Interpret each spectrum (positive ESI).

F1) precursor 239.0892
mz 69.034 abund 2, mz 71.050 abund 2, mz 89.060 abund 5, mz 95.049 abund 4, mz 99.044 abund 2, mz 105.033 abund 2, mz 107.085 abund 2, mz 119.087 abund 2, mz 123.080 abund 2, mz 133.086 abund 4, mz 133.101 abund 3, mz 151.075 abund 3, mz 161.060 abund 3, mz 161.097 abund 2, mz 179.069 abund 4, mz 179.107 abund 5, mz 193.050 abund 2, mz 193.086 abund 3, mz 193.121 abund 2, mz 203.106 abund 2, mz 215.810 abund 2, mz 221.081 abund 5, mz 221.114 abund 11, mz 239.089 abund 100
Ion formula C10H16NaO5+; adduct and structure open. This scan alone may not settle the call. tR 119 s.

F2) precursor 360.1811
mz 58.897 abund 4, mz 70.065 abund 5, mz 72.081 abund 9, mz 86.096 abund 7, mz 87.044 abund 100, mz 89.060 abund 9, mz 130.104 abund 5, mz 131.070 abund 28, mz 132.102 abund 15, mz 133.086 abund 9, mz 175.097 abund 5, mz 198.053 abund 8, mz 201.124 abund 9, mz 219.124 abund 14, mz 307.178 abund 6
Tentative formulas, best first: C20H26NO5+ (79% of fragment height). If C20H26NO5+: peaks explained: 219.124 C10H19O5+, 175.097 C8H15O4+, 132.102 C6H14NO2+, 131.070 C6H11O3+, 87.044 C4H7O2+, 86.096 C5H12N+, 72.081 C4H10N+, 70.065 C4H8N+. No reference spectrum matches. tR 117 s.

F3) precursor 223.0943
mz 69.034 abund 5 C4H5O+, mz 71.050 abund 7 C4H7O+, mz 81.070 abund 5 C6H9+, mz 85.029 abund 5 C4H5O2+, mz 87.044 abund 4 C4H7O2+, mz 95.049 abund 12 C6H7O+, mz 97.028 abund 5 C5H5O2+, mz 99.044 abund 14 C5H7O2+, mz 107.086 abund 5 C8H11+, mz 109.065 abund 6 C7H9O+, mz 111.080 abund 5 C7H11O+, mz 123.080 abund 11 C8H11O+, mz 125.096 abund 4 C8H13O+ (loss of C2H3NaO3), mz 135.081 abund 8 C9H11O+ (loss of CH5NaO3), mz 137.060 abund 9 C8H9O2+ (loss of C2H7NaO2), mz 137.116 abund 15, mz 149.097 abund 6 C10H13O+ (loss of H3NaO3), mz 159.081 abund 6, mz 163.075 abund 6 C10H11O2+ (loss of H5NaO2), mz 163.112 abund 10, mz 165.091 abund 18 C10H13O2+ (loss of H3NaO2), mz 176.980 abund 5, mz 177.092 abund 6, mz 180.139 abund 5, mz 181.086 abund 6 C10H13O3+ (loss of H3NaO), mz 205.085 abund 11, mz 205.123 abund 7, mz 223.094 abund 100 C10H16NaO4+ (precursor)
C10H16NaO4+; most likely C10H16O4 as [M+Na]+. No structure assigned. (p = 0.73). tR 114 s.

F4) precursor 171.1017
mz 56.965 abund 6, mz 65.039 abund 4 C5H5+, mz 67.055 abund 4 C5H7+, mz 71.050 abund 11 C4H7O+, mz 72.081 abund 17, mz 79.055 abund 6 C6H7+ (loss of C3H8O3), mz 81.070 abund 7 C6H9+ (loss of C3H6O3), mz 83.049 abund 6 C5H7O+ (loss of C4H8O2), mz 83.086 abund 4 C6H11+ (loss of C3H4O3), mz 85.028 abund 5 C4H5O2+ (loss of C5H10O), mz 89.071 abund 11, mz 93.070 abund 5 C7H9+ (loss of C2H6O3), mz 95.049 abund 11 C6H7O+ (loss of C3H8O2), mz 99.044 abund 5 C5H7O2+ (loss of C4H8O), mz 107.086 abund 22 C8H11+ (loss of CH2O2 + H2O), mz 109.065 abund 7 C7H9O+ (loss of C2H6O2), mz 111.044 abund 49 C6H7O2+ (loss of C3H8O), mz 111.080 abund 15 C7H11O+ (loss of C2H4O2), mz 125.096 abund 22 C8H13O+ (loss of CH2O2), mz 135.080 abund 6 C9H11O+ (loss of 2 H2O), mz 139.039 abund 100, mz 143.086 abund 5, mz 143.107 abund 27 C8H15O2+ (loss of CO), mz 143.118 abund 7, mz 148.977 abund 11, mz 153.092 abund 18 C9H13O2+ (loss of H2O), mz 156.037 abund 7, mz 171.102 abund 26 C9H15O3+ (precursor)
C9H15O3+; most likely C9H14O3 as [M+H]+. No structure assigned. (p = 0.78). tR 123 s.

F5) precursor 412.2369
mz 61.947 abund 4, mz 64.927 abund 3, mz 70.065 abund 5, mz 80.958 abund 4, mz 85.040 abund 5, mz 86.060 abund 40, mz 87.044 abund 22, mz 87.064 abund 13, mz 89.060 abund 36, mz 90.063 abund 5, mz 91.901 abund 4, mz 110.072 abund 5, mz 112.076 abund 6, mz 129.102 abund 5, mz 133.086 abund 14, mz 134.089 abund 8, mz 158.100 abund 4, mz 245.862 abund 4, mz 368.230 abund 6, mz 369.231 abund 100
Mass differences fit HNCO to 369.231. Low-mass fragments fit 133.086 C6H13O3+, 129.102 C6H13N2O+, 112.076 C6H10NO+, 89.060 C4H9O2+, 87.044 C4H7O2+, 86.060 C4H8NO+, 85.040 C3H5N2O+, 70.065 C4H8N+. Possible markers: 89.060 (polyethylene glycol unit). No formula scored well. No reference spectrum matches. tR 131 s.

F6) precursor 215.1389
mz 61.040 abund 25, mz 67.055 abund 6 C5H7+, mz 70.029 abund 3, mz 71.013 abund 5 C3H3O2+, mz 71.049 abund 3, mz 83.086 abund 3, mz 85.040 abund 16 C3H5N2O+, mz 93.070 abund 3, mz 95.086 abund 18 C7H11+, mz 99.044 abund 3, mz 109.101 abund 11 C8H13+, mz 137.096 abund 5 C9H13O+ (loss of CH6N2O2), mz 154.123 abund 10 C9H16NO+ (loss of CH3NO2), mz 155.107 abund 92 C9H15O2+ (loss of CH4N2O), mz 215.140 abund 100 C10H19N2O3+ (precursor)
Tentatively Dethiobiotin, CC1NC(=O)NC1CCCCCC(=O)O (C10H18N2O3, [M+H]+). (p = 0.59). tR 127 s.
Structure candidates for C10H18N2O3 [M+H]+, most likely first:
Dethiobiotin, CC1NC(=O)NC1CCCCCC(=O)O: 59%
other: 41%

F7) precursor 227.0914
mz 55.018 abund 4 C3H3O+, mz 73.029 abund 43 C3H5O2+, mz 95.049 abund 3, mz 123.044 abund 11 C7H7O2+, mz 140.047 abund 43 C7H8O3+•, mz 155.070 abund 82 C8H11O3+ (piece *c1cc(OC)c(O)c(OC)c1), mz 167.070 abund 4 C9H11O3+ (loss of C2H4O2), mz 173.081 abund 3, mz 181.050 abund 100 C9H9O4+ (loss of C2H6O), mz 209.081 abund 27 C11H13O4+ (loss of H2O), mz 227.092 abund 19 C11H15O5+ (precursor)
Likely COc1cc(C(=O)CCO)cc(OC)c1O (C11H14O5, [M+H]+). Likely class: Organooxygen compounds. (p = 0.73). tR 130 s.
Structure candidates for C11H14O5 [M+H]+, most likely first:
COc1cc(C(=O)CCO)cc(OC)c1O: 73%
other: 27%

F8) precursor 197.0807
mz 73.029 abund 29 C3H5O2+, mz 125.060 abund 28 C7H9O2+ (loss of C3H4O2), mz 151.039 abund 100 C8H7O3+ (loss of C2H6O), mz 151.074 abund 4, mz 179.070 abund 36 C10H11O3+ (loss of H2O), mz 197.080 abund 13 C10H13O4+ (precursor)
Tentatively beta-Hydroxypropiovanillone, COc1cc(C(=O)CCO)ccc1O (C10H12O4, [M+H]+). Likely class: Organooxygen compounds. (p = 0.58). tR 111 s.
Structure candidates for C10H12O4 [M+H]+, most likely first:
beta-Hydroxypropiovanillone, COc1cc(C(=O)CCO)ccc1O: 58%
3-hydroxy-1-(3-hydroxy-4-methoxyphenyl)propan-1-one, COc1ccc(C(=O)CCO)cc1O: 3%
other: 39%

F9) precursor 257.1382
mz 57.034 abund 7 C3H5O+, mz 75.044 abund 3, mz 105.070 abund 17 C8H9+, mz 133.065 abund 73 C9H9O+, mz 137.060 abund 100 C8H9O2+, mz 163.075 abund 7 C10H11O2+ (loss of C3H10O3), mz 165.091 abund 37 C10H13O2+ (loss of C3H8O3), mz 175.075 abund 4 C11H11O2+ (loss of C2H10O3), mz 181.086 abund 3, mz 183.102 abund 6 C10H15O3+ (loss of C3H6O2), mz 257.135 abund 7 C13H21O5+ (precursor)
Tentatively 2-[4-(3-Hydroxypropyl)-2-methoxyphenoxy]-1,3-propanediol, COc1cc(CCCO)ccc1OC(CO)CO (C13H20O5, [M+H]+). Likely class: Phenol ethers. (p = 0.65). tR 126 s.
Structure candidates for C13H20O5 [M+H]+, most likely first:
2-[4-(3-Hydroxypropyl)-2-methoxyphenoxy]-1,3-propanediol, COc1cc(CCCO)ccc1OC(CO)CO: 65%
other: 35%

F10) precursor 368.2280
mz 58.066 abund 5 C3H8N+, mz 68.050 abund 4 C4H6N+, mz 86.060 abund 83 C4H8NO+, mz 86.097 abund 4 C5H12N+, mz 87.044 abund 34 C4H7O2+, mz 89.060 abund 30 C4H9O2+, mz 112.076 abund 11 C6H10NO+, mz 113.060 abund 4 C6H9O2+, mz 131.071 abund 3, mz 133.086 abund 5 C6H13O3+, mz 174.112 abund 6 C8H16NO3+, mz 175.097 abund 3, mz 218.139 abund 4 C10H20NO4+, mz 368.228 abund 100 C16H34NO8+ (precursor)
Best ion formula, uncertain: C16H34NO8+. (p = 0.64). tR 130 s.
Structure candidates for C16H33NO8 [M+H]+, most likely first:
NCCCC(=O)OCCOCCOCCOCCOCCOCCO: 23%
CC(=O)NCCOCCOCCOCCOCCOCCOCCO (in silico): 5%
other: 72%

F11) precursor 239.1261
mz 69.892 abund 1, mz 71.049 abund 1 C4H7O+, mz 85.065 abund 2 C5H9O+, mz 89.060 abund 9 C4H9O2+, mz 95.049 abund 2 C6H7O+, mz 99.044 abund 2 C5H7O2+, mz 105.070 abund 1 C8H9+, mz 109.065 abund 2 C7H9O+, mz 109.101 abund 2 C8H13+, mz 125.060 abund 1 C7H9O2+, mz 129.071 abund 1, mz 133.086 abund 3 C6H13O3+, mz 137.060 abund 3 C8H9O2+, mz 139.076 abund 1 C8H11O2+, mz 161.096 abund 1 C11H13O+ (loss of H7NaO3), mz 179.107 abund 3 C11H15O2+ (loss of H5NaO2), mz 181.051 abund 2, mz 181.085 abund 2, mz 221.082 abund 2, mz 221.115 abund 16 C11H18NaO3+ (loss of H2O), mz 221.164 abund 2, mz 239.126 abund 100 C11H20NaO4+ (precursor)
C11H20NaO4+; most likely C11H20O4 as [M+Na]+. No structure assigned. This scan alone may not settle the call. (p = 0.87). tR 113 s.

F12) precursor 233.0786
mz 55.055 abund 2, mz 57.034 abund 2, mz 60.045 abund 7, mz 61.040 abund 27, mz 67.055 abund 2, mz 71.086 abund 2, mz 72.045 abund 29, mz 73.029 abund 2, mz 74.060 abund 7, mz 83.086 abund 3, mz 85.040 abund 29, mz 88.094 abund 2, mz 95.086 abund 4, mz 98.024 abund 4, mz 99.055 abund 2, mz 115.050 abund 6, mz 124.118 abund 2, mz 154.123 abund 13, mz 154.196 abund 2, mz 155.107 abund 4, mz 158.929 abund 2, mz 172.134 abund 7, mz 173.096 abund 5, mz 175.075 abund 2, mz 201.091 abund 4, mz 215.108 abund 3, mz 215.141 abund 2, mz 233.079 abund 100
Best ion formula, uncertain: C11H14NaO4+. The call may need more than this one scan. tR 115 s.

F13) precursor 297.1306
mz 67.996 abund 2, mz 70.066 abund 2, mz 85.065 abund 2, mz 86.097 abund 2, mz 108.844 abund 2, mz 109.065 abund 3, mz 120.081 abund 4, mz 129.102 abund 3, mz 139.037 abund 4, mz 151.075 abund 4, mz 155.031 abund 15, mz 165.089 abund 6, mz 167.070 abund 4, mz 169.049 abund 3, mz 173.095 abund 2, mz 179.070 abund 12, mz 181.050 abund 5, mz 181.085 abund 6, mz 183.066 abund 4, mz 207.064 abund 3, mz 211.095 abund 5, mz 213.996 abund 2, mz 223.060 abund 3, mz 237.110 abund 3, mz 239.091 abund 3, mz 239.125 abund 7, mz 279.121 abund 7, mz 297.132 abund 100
Mass differences fit H2O to 279.121, C2H4O2 to 237.110, C5H8O4 to 165.089. Low-mass fragments fit 120.081 C8H10N+, 109.065 C7H9O+, 86.097 C5H12N+, 85.065 C5H9O+, 70.066 C4H8N+. Possible markers: 120.081 (phenylalanine immonium). No formula scored well. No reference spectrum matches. tR 127 s.

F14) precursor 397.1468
mz 117.906 abund 1, mz 185.041 abund 5 C6H10NaO5+, mz 205.047 abund 5 C9H10NaO4+, mz 234.087 abund 9 C11H15NaO4+•, mz 235.095 abund 14 C11H16NaO4+, mz 240.782 abund 1, mz 258.207 abund 1, mz 305.831 abund 1, mz 349.789 abund 1, mz 379.173 abund 2, mz 379.218 abund 2, mz 397.146 abund 100 C17H26NaO9+ (precursor)
Best ion formula, uncertain: C17H26NaO9+. This scan alone may not settle the call. (p = 0.80). tR 131 s.
Structure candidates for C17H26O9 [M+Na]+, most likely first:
Dihydrosyringin, COc1cc(CCCO)cc(OC)c1OC1OC(CO)C(O)C(O)C1O: 18%
other: 82%

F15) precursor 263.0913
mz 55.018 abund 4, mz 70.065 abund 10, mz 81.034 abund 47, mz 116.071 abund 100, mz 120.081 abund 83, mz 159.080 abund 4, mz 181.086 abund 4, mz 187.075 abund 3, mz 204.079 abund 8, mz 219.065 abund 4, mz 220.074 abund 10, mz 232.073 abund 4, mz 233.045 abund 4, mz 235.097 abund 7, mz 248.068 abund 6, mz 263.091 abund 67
Low-mass fragments fit 120.081 C8H10N+, 116.071 C5H10NO2+, 81.034 C5H5O+, 70.065 C4H8N+. Possible markers: 120.081 (phenylalanine immonium). No formula scored well. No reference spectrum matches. tR 124 s.

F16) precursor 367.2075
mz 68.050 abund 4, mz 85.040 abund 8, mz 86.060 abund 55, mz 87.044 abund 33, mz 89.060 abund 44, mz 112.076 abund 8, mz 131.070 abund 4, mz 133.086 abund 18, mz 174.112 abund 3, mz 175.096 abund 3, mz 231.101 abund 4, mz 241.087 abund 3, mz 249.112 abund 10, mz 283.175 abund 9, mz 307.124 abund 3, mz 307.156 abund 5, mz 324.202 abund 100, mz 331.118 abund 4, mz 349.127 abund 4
Mass differences fit HNCO to 324.202. Low-mass fragments fit 133.086 C6H13O3+, 112.076 C6H10NO+, 89.060 C4H9O2+, 87.044 C4H7O2+, 86.060 C4H8NO+, 85.040 C3H5N2O+. Possible markers: 133.086 (polyethylene glycol unit), 89.060 (polyethylene glycol unit). Tentative formulas, best first: C15H31N2O8+ (80% of fragment height). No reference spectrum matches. tR 114 s.

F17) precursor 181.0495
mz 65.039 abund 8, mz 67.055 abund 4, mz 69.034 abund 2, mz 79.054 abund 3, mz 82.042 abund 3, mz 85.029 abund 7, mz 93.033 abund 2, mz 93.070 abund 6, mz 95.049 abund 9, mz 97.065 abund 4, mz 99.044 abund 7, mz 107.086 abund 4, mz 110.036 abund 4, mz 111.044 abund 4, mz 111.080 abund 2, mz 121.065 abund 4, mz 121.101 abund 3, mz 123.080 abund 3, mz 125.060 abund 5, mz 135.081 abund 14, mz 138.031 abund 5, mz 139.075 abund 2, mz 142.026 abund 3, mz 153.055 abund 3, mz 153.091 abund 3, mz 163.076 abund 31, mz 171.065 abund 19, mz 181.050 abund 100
Ion formula C9H9O4+; adduct and structure open. tR 114 s.

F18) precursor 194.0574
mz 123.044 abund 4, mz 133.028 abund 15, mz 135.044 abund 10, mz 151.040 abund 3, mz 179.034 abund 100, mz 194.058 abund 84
Reads as calcium adduct ion (CaC4H14N2O4+). (p = 0.63). tR 120 s.

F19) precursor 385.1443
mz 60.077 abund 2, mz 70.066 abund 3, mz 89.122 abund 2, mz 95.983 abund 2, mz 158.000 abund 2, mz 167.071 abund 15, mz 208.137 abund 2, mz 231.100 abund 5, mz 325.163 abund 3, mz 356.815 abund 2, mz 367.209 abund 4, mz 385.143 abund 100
Low-mass fragments fit 167.071 C9H11O3+, 70.066 C4H8N+. Possible markers: 70.066 (proline immonium). No formula scored well. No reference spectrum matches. tR 129 s.

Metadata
Organism or sample type: Homo sapiens
MS platform: Q Exactive
Study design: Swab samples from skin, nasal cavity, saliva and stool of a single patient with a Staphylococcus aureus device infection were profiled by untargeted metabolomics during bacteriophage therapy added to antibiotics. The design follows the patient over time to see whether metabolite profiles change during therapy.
Run details: extract: methanol-water (4:1); material: saliva swab; clinical group: Staphylococcus aureus device infection; method: C18 reverse phase, positive ESI, Q Exactive; time: day 20; treatment: bacteriophage therapy with antibiotics
Project: Bacteriophage
